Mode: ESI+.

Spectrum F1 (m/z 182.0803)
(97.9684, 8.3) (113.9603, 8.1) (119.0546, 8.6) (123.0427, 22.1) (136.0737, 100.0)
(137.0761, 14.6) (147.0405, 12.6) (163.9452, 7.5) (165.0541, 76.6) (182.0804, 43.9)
The ion is C9H12NO3+. This scan alone may not settle the call. tR 0.6 min.

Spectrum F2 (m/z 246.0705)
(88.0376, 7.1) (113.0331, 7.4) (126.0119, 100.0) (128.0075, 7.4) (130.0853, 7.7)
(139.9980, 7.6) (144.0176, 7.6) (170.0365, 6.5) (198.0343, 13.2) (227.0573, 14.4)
Probably not a sample metabolite as such: iron adduct ion, FeC10H22OS+. (p = 0.53). tR 0.6 min.

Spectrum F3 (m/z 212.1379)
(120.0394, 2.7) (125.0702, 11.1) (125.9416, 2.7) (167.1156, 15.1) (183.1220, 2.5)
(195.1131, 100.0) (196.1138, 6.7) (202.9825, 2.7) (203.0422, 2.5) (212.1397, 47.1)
The ion is C10H18N3O2+. This scan alone may not settle the call. (p = 0.95). tR 0.6 min.
Candidates for C10H17N3O2 [M+H]+, with the chance of each: 23% NCCCC1NC(=O)C2CCCN2C1=O; 77% other

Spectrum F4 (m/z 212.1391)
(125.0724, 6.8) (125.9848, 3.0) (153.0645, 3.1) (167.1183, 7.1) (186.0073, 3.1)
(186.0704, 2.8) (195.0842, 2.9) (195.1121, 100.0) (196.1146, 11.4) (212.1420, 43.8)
The ion is C10H18N3O2+. This scan alone may not settle the call. (p = 0.97). tR 0.6 min.
Candidates for C10H17N3O2 [M+H]+, with the chance of each: 25% NCCCC1NC(=O)C2CCCN2C1=O; 75% other

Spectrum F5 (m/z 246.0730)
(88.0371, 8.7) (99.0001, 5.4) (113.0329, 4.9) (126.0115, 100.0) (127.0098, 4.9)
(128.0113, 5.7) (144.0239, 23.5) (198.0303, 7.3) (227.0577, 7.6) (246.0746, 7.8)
Probably not a sample metabolite as such: iron adduct ion, FeC10H22OS+. (p = 0.53). tR 0.6 min.

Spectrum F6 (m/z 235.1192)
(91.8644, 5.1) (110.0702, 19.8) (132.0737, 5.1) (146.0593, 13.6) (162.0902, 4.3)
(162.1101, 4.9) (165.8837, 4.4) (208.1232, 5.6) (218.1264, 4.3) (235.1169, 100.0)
Fragments: 162.0902 C10H12NO+, 146.0593 C9H8NO+, 110.0702 C5H8N3+. [M+H]+ of C11H14N4O2, probably Cyclo(his-pro), O=C1C(Cc2cnc[nH]2)N=C(O)C2CCCN12. tR 0.7 min.

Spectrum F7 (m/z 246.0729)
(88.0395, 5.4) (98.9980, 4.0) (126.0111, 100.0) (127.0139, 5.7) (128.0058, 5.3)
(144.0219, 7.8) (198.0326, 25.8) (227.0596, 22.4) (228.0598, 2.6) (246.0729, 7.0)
Probably not a sample metabolite as such: iron adduct ion, FeC10H22OS+. (p = 0.53). tR 0.7 min.

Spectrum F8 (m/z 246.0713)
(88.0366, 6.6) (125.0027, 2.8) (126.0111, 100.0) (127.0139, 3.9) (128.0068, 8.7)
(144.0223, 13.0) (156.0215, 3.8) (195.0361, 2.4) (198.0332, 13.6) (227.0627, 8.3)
Probably not a sample metabolite as such: iron adduct ion, FeC10H22OS+. (p = 0.53). tR 0.7 min.

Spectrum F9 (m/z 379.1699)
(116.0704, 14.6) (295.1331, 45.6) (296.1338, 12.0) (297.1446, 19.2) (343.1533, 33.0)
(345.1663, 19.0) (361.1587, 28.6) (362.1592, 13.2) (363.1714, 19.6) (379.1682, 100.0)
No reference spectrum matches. No confident formula. Losses from the precursor: H2O to 361.1587. By mass alone: 116.0704 C5H10NO2+. tR 0.9 min.

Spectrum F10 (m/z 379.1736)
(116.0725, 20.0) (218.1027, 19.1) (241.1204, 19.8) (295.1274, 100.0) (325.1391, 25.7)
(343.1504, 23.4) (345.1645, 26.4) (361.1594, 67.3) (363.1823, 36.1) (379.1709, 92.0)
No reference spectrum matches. No confident formula. Losses from the precursor: 2 H2O to 343.1504. tR 0.9 min.

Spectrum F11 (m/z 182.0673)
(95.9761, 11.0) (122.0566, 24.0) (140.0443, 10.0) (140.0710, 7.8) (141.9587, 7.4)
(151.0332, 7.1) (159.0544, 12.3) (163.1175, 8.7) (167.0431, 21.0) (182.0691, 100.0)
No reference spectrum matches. No confident formula. By mass alone: 140.0710 C7H10NO2+, 140.0443 C5H6N3O2+. tR 1.2 min.

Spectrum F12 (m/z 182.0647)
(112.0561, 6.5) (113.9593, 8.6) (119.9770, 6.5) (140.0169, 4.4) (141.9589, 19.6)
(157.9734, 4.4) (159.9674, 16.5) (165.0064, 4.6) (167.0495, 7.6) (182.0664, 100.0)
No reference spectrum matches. No confident formula. Losses from the precursor: C3H6 to 140.0169. tR 1.2 min.

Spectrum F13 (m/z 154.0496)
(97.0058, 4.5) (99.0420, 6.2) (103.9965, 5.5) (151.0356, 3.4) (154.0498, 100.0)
Tentative composition C7H8NO3+. tR 1.6 min.

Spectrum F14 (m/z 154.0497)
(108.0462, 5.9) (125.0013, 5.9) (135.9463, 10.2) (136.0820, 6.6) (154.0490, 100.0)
Tentative composition C7H8NO3+. tR 1.6 min.

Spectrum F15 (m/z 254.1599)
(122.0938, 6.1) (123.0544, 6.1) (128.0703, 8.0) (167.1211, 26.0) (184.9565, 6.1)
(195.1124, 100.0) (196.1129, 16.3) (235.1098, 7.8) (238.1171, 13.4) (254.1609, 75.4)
Tentatively Verpacamide A, NC(N)=NCCCC1NC(=O)C2CCCN2C1=O or a related isomer (C11H19N5O2, [M+H]+). Class: Carboxylic acids and derivatives. This scan alone may not settle the call. (p = 0.55). tR 1.7 min.
Candidates for C11H19N5O2 [M+H]+, with the chance of each: 55% Verpacamide A, NC(N)=NCCCC1NC(=O)C2CCCN2C1=O; 45% other

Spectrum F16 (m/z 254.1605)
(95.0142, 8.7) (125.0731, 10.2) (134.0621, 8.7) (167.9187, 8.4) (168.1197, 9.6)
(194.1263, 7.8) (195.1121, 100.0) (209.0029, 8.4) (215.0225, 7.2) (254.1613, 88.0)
Tentatively Verpacamide A, NC(N)=NCCCC1NC(=O)C2CCCN2C1=O or a related isomer (C11H19N5O2, [M+H]+). Class: Carboxylic acids and derivatives. This scan alone may not settle the call. (p = 0.53). tR 1.8 min.
Candidates for C11H19N5O2 [M+H]+, with the chance of each: 53% Verpacamide A, NC(N)=NCCCC1NC(=O)C2CCCN2C1=O; 47% other

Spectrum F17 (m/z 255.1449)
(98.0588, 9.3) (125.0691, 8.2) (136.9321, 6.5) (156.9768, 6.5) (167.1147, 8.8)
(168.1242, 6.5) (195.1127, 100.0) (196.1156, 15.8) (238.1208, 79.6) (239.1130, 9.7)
Tentative composition C11H19N4O3+. This scan alone may not settle the call. (p = 0.89). tR 2.0 min.

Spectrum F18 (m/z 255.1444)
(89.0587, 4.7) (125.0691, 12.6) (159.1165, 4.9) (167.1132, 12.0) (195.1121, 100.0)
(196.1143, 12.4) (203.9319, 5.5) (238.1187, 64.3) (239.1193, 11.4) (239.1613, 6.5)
Likely formula C11H18N4O3 ([M+H]+, ion C11H19N4O3+). This scan alone may not settle the call. (p = 0.73). tR 2.1 min.
Candidates for C11H18N4O3 [M+H]+, with the chance of each: 20% NC(=O)NCCCC1NC(=O)C2CCCN2C1=O (in silico); 80% other

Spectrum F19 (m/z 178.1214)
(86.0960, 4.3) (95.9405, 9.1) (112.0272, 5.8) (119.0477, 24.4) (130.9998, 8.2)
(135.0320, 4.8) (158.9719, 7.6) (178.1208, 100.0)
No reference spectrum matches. No confident formula. Losses from the precursor: C3H9N to 119.0477. By mass alone: 86.0960 C5H12N+. Commonly read as 86.0960 (leucine or isoleucine immonium), though other structures fit. tR 2.1 min.

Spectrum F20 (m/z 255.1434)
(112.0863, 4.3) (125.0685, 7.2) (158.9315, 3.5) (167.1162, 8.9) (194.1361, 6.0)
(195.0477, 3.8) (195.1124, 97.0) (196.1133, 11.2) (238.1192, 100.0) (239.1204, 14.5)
Assigned ions: 238.1192 C11H16N3O3+, 195.1124 C10H15N2O2+, 112.0863 C5H10N3+. Likely formula C11H18N4O3 ([M+H]+, ion C11H19N4O3+). (p = 0.77). tR 2.1 min.
Candidates for C11H18N4O3 [M+H]+, with the chance of each: 22% NC(=O)NCCCC1NC(=O)C2CCCN2C1=O (in silico); 78% other

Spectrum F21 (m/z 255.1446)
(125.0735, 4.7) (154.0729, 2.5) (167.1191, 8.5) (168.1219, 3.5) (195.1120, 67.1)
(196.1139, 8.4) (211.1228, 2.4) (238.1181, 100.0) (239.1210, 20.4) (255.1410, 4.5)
Tentative composition C11H19N4O3+. This scan alone may not settle the call. (p = 0.86). tR 2.1 min.

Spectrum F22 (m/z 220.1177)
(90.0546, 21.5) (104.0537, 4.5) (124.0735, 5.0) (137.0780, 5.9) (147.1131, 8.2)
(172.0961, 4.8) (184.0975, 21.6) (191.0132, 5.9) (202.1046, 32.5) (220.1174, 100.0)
The ion is C9H18NO5+. This scan alone may not settle the call. tR 2.1 min.

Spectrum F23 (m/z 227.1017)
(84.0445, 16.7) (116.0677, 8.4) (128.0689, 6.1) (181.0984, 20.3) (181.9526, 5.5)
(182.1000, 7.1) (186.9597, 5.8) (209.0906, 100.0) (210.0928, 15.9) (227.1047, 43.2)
Tentatively Cyclo(Pro-Glu), O=C(O)CCC1NC(=O)C2CCCN2C1=O or a related isomer (C10H14N2O4, [M+H]+). Class: Carboxylic acids and derivatives. This scan alone may not settle the call. (p = 0.58). tR 2.1 min.
Candidates for C10H14N2O4 [M+H]+, with the chance of each: 58% Cyclo(Pro-Glu), O=C(O)CCC1NC(=O)C2CCCN2C1=O; 3% PyroGlu-Pro, O=C1CCC(C(=O)N2CCCC2C(=O)O)N1; 39% other

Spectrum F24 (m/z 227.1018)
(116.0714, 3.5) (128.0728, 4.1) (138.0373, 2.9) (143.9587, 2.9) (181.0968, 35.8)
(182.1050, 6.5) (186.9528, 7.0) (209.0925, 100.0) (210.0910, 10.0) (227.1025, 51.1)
Fragments: 209.0925 C10H13N2O3+, 181.0968 C9H13N2O2+. Tentatively Cyclo(Pro-Glu), O=C(O)CCC1NC(=O)C2CCCN2C1=O or a related isomer (C10H14N2O4, [M+H]+). Class: Carboxylic acids and derivatives. (p = 0.61). tR 2.2 min.
Candidates for C10H14N2O4 [M+H]+, with the chance of each: 61% Cyclo(Pro-Glu), O=C(O)CCC1NC(=O)C2CCCN2C1=O; 3% PyroGlu-Pro, O=C1CCC(C(=O)N2CCCC2C(=O)O)N1; 36% other

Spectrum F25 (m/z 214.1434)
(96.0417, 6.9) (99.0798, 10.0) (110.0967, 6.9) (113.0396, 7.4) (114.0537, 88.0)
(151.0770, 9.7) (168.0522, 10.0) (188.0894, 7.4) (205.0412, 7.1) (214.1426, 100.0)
Fragments: 110.0967 C7H12N+, 99.0798 C6H11O+. Tentative composition C11H20NO3+. tR 2.2 min.

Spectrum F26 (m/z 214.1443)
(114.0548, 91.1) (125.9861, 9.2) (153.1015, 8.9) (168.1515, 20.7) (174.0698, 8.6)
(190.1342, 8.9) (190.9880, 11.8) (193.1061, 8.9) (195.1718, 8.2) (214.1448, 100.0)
Tentative composition C11H20NO3+. (p = 0.66). tR 2.2 min.

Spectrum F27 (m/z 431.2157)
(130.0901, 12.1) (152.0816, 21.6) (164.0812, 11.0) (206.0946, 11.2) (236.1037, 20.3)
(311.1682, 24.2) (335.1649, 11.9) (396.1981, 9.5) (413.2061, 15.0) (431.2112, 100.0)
Tentative composition C18H31N4O8+. This scan alone may not settle the call. (p = 0.64). tR 2.2 min.

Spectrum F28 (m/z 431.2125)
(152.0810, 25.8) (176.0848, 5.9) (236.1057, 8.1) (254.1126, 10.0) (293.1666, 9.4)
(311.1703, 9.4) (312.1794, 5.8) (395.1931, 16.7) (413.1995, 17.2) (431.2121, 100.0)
Likely formula C18H30N4O8 ([M+H]+, ion C18H31N4O8+). This scan alone may not settle the call. (p = 0.78). tR 2.3 min.

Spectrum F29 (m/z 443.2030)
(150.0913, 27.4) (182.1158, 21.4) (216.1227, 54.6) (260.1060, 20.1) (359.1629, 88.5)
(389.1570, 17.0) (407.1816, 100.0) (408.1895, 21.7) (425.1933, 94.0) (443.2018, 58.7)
Likely formula C20H30N2O9 ([M+H]+, ion C20H31N2O9+). This scan alone may not settle the call. (p = 0.72). tR 2.3 min.
Candidates for C20H30N2O9 [M+H]+, with the chance of each: 12% CC(C)C(NCC1(O)OCC(O)C(O)C1O)C(=O)NC(Cc1ccc(O)cc1)C(=O)O; 6% CC(C)C(NCC(=O)C(O)C(O)C(O)CO)C(=O)NC(Cc1ccc(O)cc1)C(=O)O (in silico); 82% other

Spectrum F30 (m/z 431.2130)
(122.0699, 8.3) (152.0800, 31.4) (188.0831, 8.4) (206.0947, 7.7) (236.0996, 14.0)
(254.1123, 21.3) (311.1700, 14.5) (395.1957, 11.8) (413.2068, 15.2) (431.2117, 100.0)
Tentative composition C18H31N4O8+. This scan alone may not settle the call. tR 2.3 min.

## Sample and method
Organism: Homo sapiens
Instrument: maXis impact HD
Preparation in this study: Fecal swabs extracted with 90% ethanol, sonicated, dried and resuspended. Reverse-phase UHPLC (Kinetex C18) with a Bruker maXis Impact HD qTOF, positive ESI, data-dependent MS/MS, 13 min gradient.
Extract: 90% ethanol-water
Method: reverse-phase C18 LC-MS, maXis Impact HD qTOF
Material: stool (fecal swab)
Title: American Gut Phase 1 - Metabolomics
Keywords: human, stool, fecal, metabolome
